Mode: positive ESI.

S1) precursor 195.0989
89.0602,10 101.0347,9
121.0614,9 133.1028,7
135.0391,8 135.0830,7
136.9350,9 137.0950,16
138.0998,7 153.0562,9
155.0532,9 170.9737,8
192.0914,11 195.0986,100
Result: Best ion formula, uncertain: C9H16NaO3+. This scan alone may not settle the call. RT 216 s.

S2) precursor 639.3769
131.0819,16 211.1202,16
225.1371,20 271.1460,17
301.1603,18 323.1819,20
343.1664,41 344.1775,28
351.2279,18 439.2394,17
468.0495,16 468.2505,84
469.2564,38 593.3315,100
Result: Ion C35H51N4O7+, likely [M+H]+ of C35H50N4O7; structure open. This scan alone may not settle the call. Confidence 0.72. RT 218 s.
Peak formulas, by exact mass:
  593.3315 = C33H45N4O6+ (loss of C2H6O)
  468.2505 = C26H34N3O5+ (loss of C9H17NO2)
  351.2279 = C19H31N2O4+
  344.1775 = C24H24O2+•
  323.1819 = C13H27N2O7+
  271.1460 = C21H19+
  225.1371 = C15H17N2+
  211.1202 = C11H17NO3+•
  131.0819 = C5H11N2O2+

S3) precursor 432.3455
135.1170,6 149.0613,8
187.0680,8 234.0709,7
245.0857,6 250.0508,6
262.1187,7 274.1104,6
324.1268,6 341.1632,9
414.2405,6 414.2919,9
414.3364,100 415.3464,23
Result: Best ion formula, uncertain: C27H46NO3+. Confidence 0.78. RT 230 s.
Peak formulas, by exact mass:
  414.3364 = C27H44NO2+ (loss of H2O)
  135.1170 = C10H15+

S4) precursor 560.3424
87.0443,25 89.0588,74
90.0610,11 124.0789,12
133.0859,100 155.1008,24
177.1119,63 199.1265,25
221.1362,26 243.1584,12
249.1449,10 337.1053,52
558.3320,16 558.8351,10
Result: Best ion formula, uncertain: C28H50NO10+. This scan alone may not settle the call. Confidence 0.81. RT 203 s.
Peak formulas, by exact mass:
  243.1584 = C13H23O4+
  177.1119 = C8H17O4+
  133.0859 = C6H13O3+
  89.0588 = C4H9O2+
  87.0443 = C4H7O2+

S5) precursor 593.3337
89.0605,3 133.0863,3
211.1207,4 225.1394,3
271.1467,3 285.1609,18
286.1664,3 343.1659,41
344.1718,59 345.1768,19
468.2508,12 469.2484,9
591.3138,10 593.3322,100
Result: Ion C33H45N4O6+, likely [M+H]+ of C33H44N4O6; structure open. Class: Tetrapyrroles and derivatives. Confidence 0.84. RT 208 s.
Peak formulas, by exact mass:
  593.3322 = precursor
  469.2484 = C30H33N2O3+ (loss of C3H12N2O3)
  344.1718 = C19H24N2O4+•
  343.1659 = C19H23N2O4+
  271.1467 = C21H19+
  225.1394 = C15H17N2+
Structure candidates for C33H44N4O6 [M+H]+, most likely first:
  CCC1=C(C)C(=O)NC1CC1=NC(=Cc2[nH]c(CC3NC(=O)C(CC)C3C)c(C)c2CCC(=O)O)C(CCC(=O)O)=C1C (in silico): 0.12
  CCC=C(C)C(Cc1[nH]c(C=C2N=C(CC3NC(=O)C(C)=C3CC)C(C)=C2CCC(=O)O)c(CCC(=O)O)c1C)NC=O: 0.04
  other: 0.84

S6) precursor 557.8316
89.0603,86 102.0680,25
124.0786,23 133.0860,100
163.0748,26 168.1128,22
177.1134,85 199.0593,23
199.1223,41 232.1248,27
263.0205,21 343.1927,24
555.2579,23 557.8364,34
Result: Fragments with one fitting formula: 133.0860 C6H13O3+, 89.0603 C4H9O2+. Possible markers: 133.0860 (polyethylene glycol unit), 89.0603 (polyethylene glycol unit). No confident formula. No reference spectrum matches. RT 203 s.

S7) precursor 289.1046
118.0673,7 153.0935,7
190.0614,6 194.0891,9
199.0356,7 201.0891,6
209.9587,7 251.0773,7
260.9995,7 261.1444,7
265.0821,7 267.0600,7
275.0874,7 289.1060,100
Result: Best ion formula, uncertain: C14H18NaO5+. This scan alone may not settle the call. RT 205 s.

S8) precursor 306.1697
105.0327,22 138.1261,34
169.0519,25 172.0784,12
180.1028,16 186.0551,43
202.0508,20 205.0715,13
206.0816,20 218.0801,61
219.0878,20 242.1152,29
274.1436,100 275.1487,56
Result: Best ion formula, uncertain: C17H24NO4+. This scan alone may not settle the call. RT 201 s.

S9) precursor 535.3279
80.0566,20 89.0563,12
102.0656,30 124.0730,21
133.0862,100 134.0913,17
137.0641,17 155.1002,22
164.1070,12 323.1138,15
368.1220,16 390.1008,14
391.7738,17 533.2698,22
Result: Fragments with one fitting formula: 164.1070 C10H14NO+, 133.0862 C6H13O3+, 102.0656 C3H8N3O+. Possible markers: 133.0862 (polyethylene glycol unit). No confident formula. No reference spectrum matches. RT 222 s.

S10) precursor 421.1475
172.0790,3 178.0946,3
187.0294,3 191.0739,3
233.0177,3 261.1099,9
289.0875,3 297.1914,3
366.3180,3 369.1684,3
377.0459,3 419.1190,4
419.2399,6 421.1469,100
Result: Best ion formula, uncertain: C20H22N4NaO5+. This ion alone may not settle the call. RT 231 s.

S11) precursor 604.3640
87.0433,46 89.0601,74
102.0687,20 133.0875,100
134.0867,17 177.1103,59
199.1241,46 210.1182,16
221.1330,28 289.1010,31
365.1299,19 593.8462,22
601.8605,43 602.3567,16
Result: Fragments with one fitting formula: 89.0601 C4H9O2+, 87.0433 C4H7O2+. Possible markers: 89.0601 (polyethylene glycol unit). No confident formula. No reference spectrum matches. RT 207 s.

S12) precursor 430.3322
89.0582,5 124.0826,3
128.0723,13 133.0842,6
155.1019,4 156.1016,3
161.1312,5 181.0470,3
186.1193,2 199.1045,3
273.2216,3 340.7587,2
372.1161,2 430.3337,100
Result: Fragments with one fitting formula: 161.1312 C12H17+, 156.1016 C8H14NO2+. No confident formula. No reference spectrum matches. RT 211 s.

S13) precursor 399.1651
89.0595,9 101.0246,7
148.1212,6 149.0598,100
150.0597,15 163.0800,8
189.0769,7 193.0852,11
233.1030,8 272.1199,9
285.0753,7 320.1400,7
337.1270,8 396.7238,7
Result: Best ion formula, uncertain: C19H27O9+. This scan alone may not settle the call. Confidence 0.81. RT 229 s.
Peak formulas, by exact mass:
  337.1270 = C17H21O7+ (loss of C2H6O2)
  285.0753 = C16H13O5+ (loss of C3H14O4)
  193.0852 = C11H13O3+
  149.0598 = C9H9O2+
  89.0595 = C4H9O2+

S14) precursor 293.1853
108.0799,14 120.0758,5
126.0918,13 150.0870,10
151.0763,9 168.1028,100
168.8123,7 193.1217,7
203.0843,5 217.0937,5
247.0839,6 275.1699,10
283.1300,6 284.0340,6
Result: Best ion formula, uncertain: C16H25N2O3+. RT 215 s.

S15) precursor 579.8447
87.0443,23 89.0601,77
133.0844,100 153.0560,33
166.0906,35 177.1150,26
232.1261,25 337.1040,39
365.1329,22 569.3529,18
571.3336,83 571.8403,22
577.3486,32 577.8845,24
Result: Fragments with one fitting formula: 89.0601 C4H9O2+, 87.0443 C4H7O2+. Possible markers: 89.0601 (polyethylene glycol unit). No confident formula. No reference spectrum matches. RT 203 s.

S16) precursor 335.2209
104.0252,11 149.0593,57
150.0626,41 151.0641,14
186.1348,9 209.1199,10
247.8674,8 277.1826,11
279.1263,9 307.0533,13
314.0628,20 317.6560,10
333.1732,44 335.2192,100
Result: Best ion formula, uncertain: C20H31O4+. RT 226 s.

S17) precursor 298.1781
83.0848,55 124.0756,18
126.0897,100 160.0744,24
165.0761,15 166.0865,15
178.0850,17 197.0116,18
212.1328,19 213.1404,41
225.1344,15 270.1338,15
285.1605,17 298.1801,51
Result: Best ion formula, uncertain: C19H24NO2+. This scan alone may not settle the call. Some main peaks are unassigned, so the spectrum may be mixed. RT 209 s.

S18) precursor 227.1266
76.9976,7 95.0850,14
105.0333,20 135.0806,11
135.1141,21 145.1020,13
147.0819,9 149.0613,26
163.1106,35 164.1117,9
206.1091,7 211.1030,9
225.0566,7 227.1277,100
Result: Best ion formula, uncertain: C12H19O4+. RT 211 s.

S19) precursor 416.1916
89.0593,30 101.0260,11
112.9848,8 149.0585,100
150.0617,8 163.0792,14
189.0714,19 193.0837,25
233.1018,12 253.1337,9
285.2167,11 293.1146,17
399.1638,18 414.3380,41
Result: Best ion formula, uncertain: C20H26N5O5+. This scan alone may not settle the call. Confidence 0.82. RT 229 s.
Peak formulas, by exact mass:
  399.1638 = C20H23N4O5+ (loss of NH3)
  293.1146 = C17H15N3O2+•
  253.1337 = C16H17N2O+ (loss of C4H9N3O4)
  233.1018 = C11H13N4O2+ (loss of C9H13NO3)
  193.0837 = C9H11N3O2+•
  149.0585 = C9H9O2+

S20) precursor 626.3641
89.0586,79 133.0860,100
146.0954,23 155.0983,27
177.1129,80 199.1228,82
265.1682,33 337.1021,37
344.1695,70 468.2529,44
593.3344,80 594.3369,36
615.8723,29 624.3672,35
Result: Fragments with one fitting formula: 146.0954 C10H12N+, 133.0860 C6H13O3+, 89.0586 C4H9O2+. Possible markers: 133.0860 (polyethylene glycol unit), 89.0586 (polyethylene glycol unit). No confident formula. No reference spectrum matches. RT 209 s.

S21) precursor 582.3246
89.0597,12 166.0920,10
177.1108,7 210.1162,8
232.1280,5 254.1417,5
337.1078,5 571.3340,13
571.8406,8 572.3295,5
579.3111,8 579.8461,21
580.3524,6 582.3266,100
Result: Best ion formula, uncertain: C28H49NNaO10+. This ion alone may not settle the call. RT 203 s.

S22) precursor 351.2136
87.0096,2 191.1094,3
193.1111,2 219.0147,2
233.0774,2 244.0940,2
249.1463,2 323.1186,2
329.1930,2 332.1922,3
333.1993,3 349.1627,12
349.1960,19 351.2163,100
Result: No confident formula. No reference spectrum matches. RT 218 s.

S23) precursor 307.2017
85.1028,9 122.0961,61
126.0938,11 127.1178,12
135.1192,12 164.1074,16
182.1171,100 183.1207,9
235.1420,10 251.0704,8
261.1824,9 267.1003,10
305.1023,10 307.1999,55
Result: Best ion formula, uncertain: C17H27N2O3+. Confidence 0.86. RT 223 s.
Peak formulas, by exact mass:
  307.1999 = precursor
  182.1171 = C10H16NO2+ (loss of C7H11NO)
  164.1074 = C10H14NO+ (loss of C7H13NO2)
  122.0961 = C8H12N+ (loss of C9H15NO3)

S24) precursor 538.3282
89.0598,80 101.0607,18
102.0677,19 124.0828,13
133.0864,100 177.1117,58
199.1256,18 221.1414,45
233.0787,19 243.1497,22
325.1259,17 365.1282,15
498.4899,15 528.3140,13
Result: Fragments with one fitting formula: 133.0864 C6H13O3+, 89.0598 C4H9O2+. Possible markers: 133.0864 (polyethylene glycol unit), 89.0598 (polyethylene glycol unit). No confident formula. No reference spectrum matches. RT 202 s.

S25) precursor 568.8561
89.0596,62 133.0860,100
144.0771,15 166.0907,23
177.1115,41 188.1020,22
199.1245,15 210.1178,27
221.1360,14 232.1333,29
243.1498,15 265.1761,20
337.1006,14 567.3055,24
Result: Fragments with one fitting formula: 133.0860 C6H13O3+, 89.0596 C4H9O2+. Possible markers: 133.0860 (polyethylene glycol unit), 89.0596 (polyethylene glycol unit). No confident formula. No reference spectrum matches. RT 204 s.

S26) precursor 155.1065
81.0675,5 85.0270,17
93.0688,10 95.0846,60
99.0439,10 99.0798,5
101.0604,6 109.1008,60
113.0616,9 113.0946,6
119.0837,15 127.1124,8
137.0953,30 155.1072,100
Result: Ion C9H15O2+, likely [M+H]+ of C9H14O2; structure open. Confidence 0.89. RT 204 s.
Peak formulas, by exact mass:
  155.1072 = precursor
  137.0953 = C9H13O+ (loss of H2O)
  127.1124 = C8H15O+ (loss of CO)
  109.1008 = C8H13+ (loss of CH2O2)
  101.0604 = C5H9O2+ (loss of C4H6)
  99.0798 = C6H11O+ (loss of C3H4O)
  99.0439 = C5H7O2+ (loss of C4H8)
  95.0846 = C7H11+ (loss of C2H4O2)
  93.0688 = C7H9+ (loss of C2H6O2)
Structure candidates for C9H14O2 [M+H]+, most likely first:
  5-pent-1-enyloxolan-2-one, CCCC=CC1CCC(=O)O1: 0.14
  5-(3-methylbut-1-enyl)oxolan-2-one, CC(C)C=CC1CCC(=O)O1: 0.04
  other: 0.82

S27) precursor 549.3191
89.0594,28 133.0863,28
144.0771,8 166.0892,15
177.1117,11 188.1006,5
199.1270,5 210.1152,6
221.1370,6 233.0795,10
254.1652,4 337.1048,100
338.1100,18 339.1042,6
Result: Fragments with one fitting formula: 133.0863 C6H13O3+, 89.0594 C4H9O2+. Possible markers: 133.0863 (polyethylene glycol unit), 89.0594 (polyethylene glycol unit). No confident formula. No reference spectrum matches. RT 201 s.

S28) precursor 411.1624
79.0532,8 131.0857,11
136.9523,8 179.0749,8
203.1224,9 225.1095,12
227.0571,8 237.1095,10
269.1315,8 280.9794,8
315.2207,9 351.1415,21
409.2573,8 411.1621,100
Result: Best ion formula, uncertain: C18H28NaO9+. This scan alone may not settle the call. RT 225 s.

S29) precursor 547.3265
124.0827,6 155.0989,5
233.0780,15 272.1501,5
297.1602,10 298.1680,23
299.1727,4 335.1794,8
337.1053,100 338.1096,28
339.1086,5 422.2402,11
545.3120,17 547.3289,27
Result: Best ion formula, uncertain: C32H43N4O4+. This scan alone may not settle the call. Confidence 0.64. RT 223 s.
Peak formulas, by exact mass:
  547.3289 = precursor
  337.1053 = C18H15N3O4+•
  298.1680 = C18H22N2O2+•
  297.1602 = C18H21N2O2+
  233.0780 = C11H11N3O3+•

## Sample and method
Species: Homo sapiens
Instrument: maXis
Preparation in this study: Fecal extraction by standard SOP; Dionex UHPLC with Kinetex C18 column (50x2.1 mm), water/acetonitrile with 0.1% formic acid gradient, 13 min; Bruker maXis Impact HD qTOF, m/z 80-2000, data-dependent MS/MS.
Material: feces
Title: Danone fermentation study
Repository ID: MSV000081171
